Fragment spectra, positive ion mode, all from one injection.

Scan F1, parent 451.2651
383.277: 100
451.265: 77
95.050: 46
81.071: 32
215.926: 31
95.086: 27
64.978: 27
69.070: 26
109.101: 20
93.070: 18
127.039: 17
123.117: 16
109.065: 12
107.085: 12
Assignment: By mass alone: 123.117 C9H15+, 109.101 C8H13+, 107.085 C8H11+, 95.086 C7H11+, 95.050 C6H7O+, 93.070 C7H9+, 81.071 C6H9+, 69.070 C5H9+. Tentative formulas, best first: C20H39N2O9+ 0.14. The spectrum may be mixed. Retention time: 6.3 min. Energy setting: 40.

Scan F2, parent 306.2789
306.281: 100 "C20H36NO+ precursor"
109.065: 38 "C7H9O+"
95.049: 33 "C6H7O+"
81.070: 26 "C6H9+"
69.070: 19 "C5H9+"
95.086: 19 "C7H11+"
110.068: 16
67.055: 12 "C5H7+"
93.070: 12 "C7H9+"
55.055: 11 "C4H7+"
109.101: 10 "C8H13+"
98.060: 9 "C5H8NO+"
111.081: 9 "C7H11O+"
107.086: 9 "C8H11+"
Assignment: Composition C20H36NO+; not identified further. This scan alone may not settle the call. The spectrum may be mixed. Retention time: 6.3 min. Energy setting: 40.

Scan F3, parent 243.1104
243.111: 100 "C12H16N2NaO2+ precursor"
214.860: 18
229.179: 6
229.076: 6
95.086: 6 "C7H11+"
226.181: 4
81.070: 4 "C6H9+"
131.086: 4 "C10H11+"
109.101: 4 "C8H13+"
67.055: 3 "C5H7+"
133.101: 3 "C10H13+"
159.117: 3 "C12H15+ (HN2NaO2 lost)"
105.070: 3 "C8H9+"
145.101: 3 "C11H13+ (CH3N2NaO2 lost)"
Assignment: Composition C12H16N2NaO2+; not identified further. This ion alone may not settle the call. Retention time: 6.3 min. Energy setting: 40.

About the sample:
Sample origin: Triticum aestivum
Acquired on: Thermo Q Exactive HF-X Orbitrap
Sample: material: grain; strain: Zhengmai 7698; extract: 80% methanol; method: positive polarity, C18; cultivar: ZM7698; chromatography: Reversed phase; Thermo Hypersil GOLD C18 (100 x 2.1mm, 1.9um)
Data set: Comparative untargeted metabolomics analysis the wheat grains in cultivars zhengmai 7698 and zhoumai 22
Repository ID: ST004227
